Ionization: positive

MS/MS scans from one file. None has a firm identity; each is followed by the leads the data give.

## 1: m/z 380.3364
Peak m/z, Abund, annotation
55.0077, 51, 
57.0701, 471, C4H9+
71.0856, 286, C5H11+
73.0282, 49, C3H5O2+
85.1010, 101, C6H13+
89.0597, 999, 
133.0857, 201, 
194.1177, 491, 
195.1381, 63, C12H19O2+ (C8H27NO3 lost)
195.1734, 103, C13H23O+ (C7H23NO4 lost)
Interpretation: Likely 3,6,9,12-Tetraoxatetracosan-1-ol, CCCCCCCCCCCCOCCOCCOCCOCCO or a close isomer (C20H42O5, [M+NH4]+). Class: Organooxygen compounds. Confidence 0.77.
Structure candidates for C20H42O5 [M+NH4]+, most likely first: 3,6,9,12-Tetraoxatetracosan-1-ol, CCCCCCCCCCCCOCCOCCOCCOCCO (0.77); 2-[2-[2-[2-(5-methylundecoxy)ethoxy]ethoxy]ethoxy]ethanol, CCCCCCC(C)CCCCOCCOCCOCCOCCO (0.05); not listed (0.18)

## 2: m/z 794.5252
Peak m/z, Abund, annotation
57.0702, 82, C4H9+
69.0918, 40, 
71.0856, 138, C5H11+
73.0285, 999, C3H5O2+
85.1012, 69, C6H13+
87.0440, 39, 
89.0597, 102, C4H9O2+
91.0543, 87, C7H7+
121.0647, 69, C8H9O+
133.0857, 33, 
147.0802, 41, C10H11O+
194.1174, 44, C11H16NO2+
247.2057, 57, C17H27O+
291.2308, 36, 
Interpretation: Likely formula C40H72O14 ([M+NH4]+, ion C40H76NO14+). Confidence 0.80.
Structure candidates for C40H72O14 [M+NH4]+, most likely first: CCCCCCCCCc1ccc(OCCOCCOCCOCCOCCOCCOCCOCCOCCOCCOCCOCC(=O)OC)cc1 (0.12); CCCCCCCCCc1ccc(OCCOCCOCCOCCOCCOCCOCCOCCOCCOCCOCCOCCC(=O)O)cc1 (0.10); CCCCCCCCCc1ccc(OCCOCCOCCOCCOCCOCCOCCOCCOCCOCCOCCOCCOC=O)cc1 (in silico) (0.06); not listed (0.72)

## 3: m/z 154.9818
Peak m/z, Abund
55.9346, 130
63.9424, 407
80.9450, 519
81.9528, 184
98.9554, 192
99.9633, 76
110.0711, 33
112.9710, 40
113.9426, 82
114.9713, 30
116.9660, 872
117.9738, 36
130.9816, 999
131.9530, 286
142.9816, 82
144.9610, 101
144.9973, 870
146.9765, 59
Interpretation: Reads as inorganic or metal-containing ion. Confidence 0.80.

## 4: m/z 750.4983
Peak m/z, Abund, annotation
57.0702, 80, C4H9+
71.0856, 146, C5H11+
73.0284, 999, C3H5O2+
85.1012, 82, C6H13+
87.0439, 43, C4H7O2+
89.0597, 117, C4H9O2+
91.0543, 70, C7H7+
121.0646, 80, C8H9O+
147.0800, 33, 
247.2048, 63, C17H27O+
291.2317, 35, 
Interpretation: Likely formula C38H68O13 ([M+NH4]+, ion C38H72NO13+). Class: Phenol ethers. Confidence 0.84.
Structure candidates for C38H68O13 [M+NH4]+, most likely first: CCCCCCCCCc1ccc(OCCOCCOCCOCCOCCOCCOCCOCCOCCOCCOCCC(=O)O)cc1 (0.13); CCCCCCCCCc1ccc(OCCOCCOCCOCCOCCOCCOCCOCCOCCOCCOCC(=O)OC)cc1 (0.10); CCCCCCCCCc1ccc(OCCOCCOCCOCCOCCOCCOCCOCCOCCOCCOCCOC=O)cc1 (in silico) (0.10); not listed (0.67)

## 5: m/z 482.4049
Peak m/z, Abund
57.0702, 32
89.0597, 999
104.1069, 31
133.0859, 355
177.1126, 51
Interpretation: Likely formula C25H52O7 ([M+NH4]+, ion C25H56NO7+). Class: Organooxygen compounds. Confidence 0.86.
Structure candidates for C25H52O7 [M+NH4]+, most likely first: CCCCCCCCCCCCCOCCOCCOCCOCCOCCOCCO (0.27); CCCCCCCCCCCC(C)OCCOCCOCCOCCOCCOCCO (in silico) (0.08); not listed (0.65)

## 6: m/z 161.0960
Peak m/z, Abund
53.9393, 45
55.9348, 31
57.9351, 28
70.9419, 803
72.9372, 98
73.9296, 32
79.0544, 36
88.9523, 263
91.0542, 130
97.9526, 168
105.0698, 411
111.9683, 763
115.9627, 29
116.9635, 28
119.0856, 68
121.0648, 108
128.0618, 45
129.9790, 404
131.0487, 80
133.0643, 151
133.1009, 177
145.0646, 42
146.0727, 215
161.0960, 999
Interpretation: Tentative composition C11H13O+. Much of the strong signal is not assigned to this ion.

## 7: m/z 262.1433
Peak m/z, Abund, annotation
55.0546, 47, C4H7+
57.0700, 31, C4H9+
67.0544, 495, C5H7+ (C10H13NO3 lost)
69.0210, 336, 
69.0699, 104, C5H9+ (C10H11NO3 lost)
72.9371, 225, 
79.0542, 179, C6H7+ (C9H13NO3 lost)
81.0699, 448, C6H9+ (C9H11NO3 lost)
90.9475, 94, 
91.0540, 119, C7H7+ (C8H13NO3 lost)
93.0696, 113, C7H9+ (C8H11NO3 lost)
95.0855, 353, C7H11+ (C8H9NO3 lost)
105.0695, 57, C8H9+ (C7H11NO3 lost)
107.0852, 48, C8H11+ (C7H9NO3 lost)
109.1012, 157, C8H13+ (C7H7NO3 lost)
119.0854, 69, C9H11+ (C6H9NO3 lost)
121.1009, 53, C9H13+ (C6H7NO3 lost)
180.8877, 67, 
194.1180, 39, C11H16NO2+ (C4H4O lost)
195.1046, 88, C14H13N+•
195.1223, 508, 
195.1381, 89, C12H19O2+ (C3HNO lost)
203.1297, 43, 
226.8925, 51, 
245.2247, 69, 
246.1133, 250, C14H16NO3+ (CH4 lost)
247.1184, 136, 
262.1434, 999, C15H20NO3+ (precursor)
Interpretation: Ion formula C15H20NO3+; adduct and structure open. Confidence 0.91.

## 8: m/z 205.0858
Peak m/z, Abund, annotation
57.0703, 80, C4H9+ (C8H4O3 lost)
65.0388, 168, C5H5+ (C7H8O3 lost)
68.0498, 33, 
121.0285, 153, C7H5O2+ (C5H8O lost)
121.0398, 74, 
149.0235, 999, C8H5O3+ (C4H8 lost)
Interpretation: Tentatively Monobutyl phthalate, CCCCOC(=O)c1ccccc1C(=O)O (C12H14O4, [M+H-H2O]+). Class: Benzene and substituted derivatives. Confidence 0.70.
Structure candidates for C12H14O4 [M+H-H2O]+, most likely first: Monobutyl phthalate, CCCCOC(=O)c1ccccc1C(=O)O (0.70); not listed (0.30)

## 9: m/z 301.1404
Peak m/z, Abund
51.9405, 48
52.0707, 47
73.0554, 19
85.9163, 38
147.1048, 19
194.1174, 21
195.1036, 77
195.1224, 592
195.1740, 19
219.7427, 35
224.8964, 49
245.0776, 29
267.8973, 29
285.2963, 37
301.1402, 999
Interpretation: Formula candidates: C11H26O7P+, score 0.08.

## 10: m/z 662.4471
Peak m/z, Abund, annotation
57.0702, 91, C4H9+
69.0137, 41, 
71.0857, 165, C5H11+
73.0285, 999, C3H5O2+
85.1011, 82, C6H13+
87.0440, 37, 
89.0598, 155, C4H9O2+
91.0543, 83, C7H7+
121.0648, 111, C8H9O+
133.0857, 53, C6H13O3+
147.0802, 43, C10H11O+
165.0914, 34, 
195.1223, 115, C8H19O5+
247.2048, 80, C17H27O+
291.2317, 49, C19H31O2+
Interpretation: Likely formula C34H60O11 ([M+NH4]+, ion C34H64NO11+). Class: Benzene and substituted derivatives. Confidence 0.89.
Structure candidates for C34H60O11 [M+NH4]+, most likely first: CCCCCCCCCc1ccc(OCCOCCOCCOCCOCCOCCOCCOCCOCCOC=O)cc1 (in silico) (0.14); CCCCCCCCCc1ccc(OCCOCCOCCOCCOCCOCCOCCOCCOCCC(=O)O)cc1 (0.13); CCCCCCCCCc1ccc(OCCOCCOCCOCCOCCOCCOCCOCCOCC(=O)OC)cc1 (0.05); not listed (0.68)

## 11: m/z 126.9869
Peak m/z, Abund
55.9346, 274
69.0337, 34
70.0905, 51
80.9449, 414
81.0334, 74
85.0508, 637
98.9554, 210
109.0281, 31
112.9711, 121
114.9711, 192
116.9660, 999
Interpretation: Reads as inorganic or metal-containing ion. Confidence 0.80.

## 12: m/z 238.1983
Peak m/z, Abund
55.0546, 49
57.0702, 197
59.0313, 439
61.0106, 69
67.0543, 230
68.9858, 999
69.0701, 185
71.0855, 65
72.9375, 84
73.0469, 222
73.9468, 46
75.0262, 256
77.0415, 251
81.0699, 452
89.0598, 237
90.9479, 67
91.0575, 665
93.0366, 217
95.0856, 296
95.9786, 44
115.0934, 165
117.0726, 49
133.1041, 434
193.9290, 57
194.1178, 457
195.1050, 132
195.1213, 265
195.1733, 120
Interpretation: No confident match or formula.

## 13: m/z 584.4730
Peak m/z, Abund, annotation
57.0703, 35, 
68.9742, 135, 
71.0856, 33, 
73.0283, 116, C3H5O2+
89.0597, 999, C4H9O2+
133.0859, 365, C6H13O3+
177.1122, 36, 
194.1167, 36, 
195.1225, 83, C8H19O5+
Interpretation: Tentatively CCCCCCCCCCCCCCOCCOCCOCCOCCOCCOCCOCCOCCO or a related isomer (C30H62O9, [M+NH4]+). Class: Organooxygen compounds. Confidence 0.57.
Structure candidates for C30H62O9 [M+NH4]+, most likely first: CCCCCCCCCCCCCCOCCOCCOCCOCCOCCOCCOCCOCCO (0.57); not listed (0.43)

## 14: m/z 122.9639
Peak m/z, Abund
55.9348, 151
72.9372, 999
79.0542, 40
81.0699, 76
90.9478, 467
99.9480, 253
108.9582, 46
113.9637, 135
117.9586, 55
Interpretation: Reads as inorganic or metal-containing ion. Confidence 0.80.

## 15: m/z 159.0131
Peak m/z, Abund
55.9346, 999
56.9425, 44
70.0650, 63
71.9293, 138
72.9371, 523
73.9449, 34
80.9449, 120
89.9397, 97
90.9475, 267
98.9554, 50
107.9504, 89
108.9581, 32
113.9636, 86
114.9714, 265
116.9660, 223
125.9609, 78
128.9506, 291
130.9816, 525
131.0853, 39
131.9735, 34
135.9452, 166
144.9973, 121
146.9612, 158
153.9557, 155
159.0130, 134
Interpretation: Reads as inorganic or metal-containing ion. Confidence 0.80.

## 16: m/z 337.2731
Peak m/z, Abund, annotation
55.0545, 360, C4H7+
57.0338, 155, C3H5O+
67.0543, 965, C5H7+
69.0700, 504, C5H9+
71.0855, 47, C5H11+
79.0543, 283, C6H7+
81.0699, 999, C6H9+
83.0852, 288, C6H11+
91.0541, 52, C7H7+
93.0697, 236, C7H9+
95.0855, 716, C7H11+
97.1012, 133, C7H13+
105.0693, 39, 
107.0858, 97, C8H11+
109.1010, 430, C8H13+
121.1013, 58, C9H13+
123.1175, 99, C9H15+
133.1013, 48, C10H13+
135.1171, 43, C10H15+
139.0366, 43, 
149.1322, 43, C11H17+ (C10H20O3 lost)
193.9310, 41, 
194.1172, 127, 
195.1220, 213, 
195.1382, 109, C12H19O2+ (C9H18O lost)
195.1748, 43, C13H23O+ (C8H14O2 lost)
196.1073, 44, 
337.2712, 89, C21H37O3+ (precursor)
Interpretation: Tentatively the lipid MG 18:2 (C21H38O4, [M+H-H2O]+). Confidence 0.69.

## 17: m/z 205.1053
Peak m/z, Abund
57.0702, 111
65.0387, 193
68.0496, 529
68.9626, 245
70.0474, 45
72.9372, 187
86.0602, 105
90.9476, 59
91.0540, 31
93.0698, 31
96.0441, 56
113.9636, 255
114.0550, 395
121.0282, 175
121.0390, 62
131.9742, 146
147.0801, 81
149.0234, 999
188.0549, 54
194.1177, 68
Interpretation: By mass alone: 86.0602 C4H8NO+, 68.0496 C4H6N+, 65.0387 C5H5+.

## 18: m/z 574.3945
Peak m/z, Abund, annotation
57.0702, 125, C4H9+
71.0856, 208, C5H11+
73.0285, 999, C3H5O2+
85.1014, 104, C6H13+
89.0597, 242, C4H9O2+
91.0543, 88, C7H7+
93.0698, 36, 
121.0649, 173, C8H9O+
133.0862, 103, C6H13O3+
147.0799, 52, C10H11O+
165.0909, 68, C10H13O2+
247.2051, 99, C17H27O+
291.2306, 62, C19H31O2+
Interpretation: Tentatively CCCCCCCCCc1ccc(OCCOCCOCCOCCOCCOCCOCCC(=O)O)cc1 or a related isomer (C30H52O9, [M+NH4]+). Confidence 0.52.
Structure candidates for C30H52O9 [M+NH4]+, most likely first: CCCCCCCCCc1ccc(OCCOCCOCCOCCOCCOCCOCCC(=O)O)cc1 (0.21); CCCCCCCCCc1ccc(OCCOCCOCCOCCOCCOCCOCCOC=O)cc1 (in silico) (0.05); not listed (0.74)

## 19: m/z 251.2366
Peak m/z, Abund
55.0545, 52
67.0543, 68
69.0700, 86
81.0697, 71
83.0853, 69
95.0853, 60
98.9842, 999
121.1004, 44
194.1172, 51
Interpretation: Ion formula C17H31O+; adduct and structure open. Much of the strong signal is not assigned to this ion.
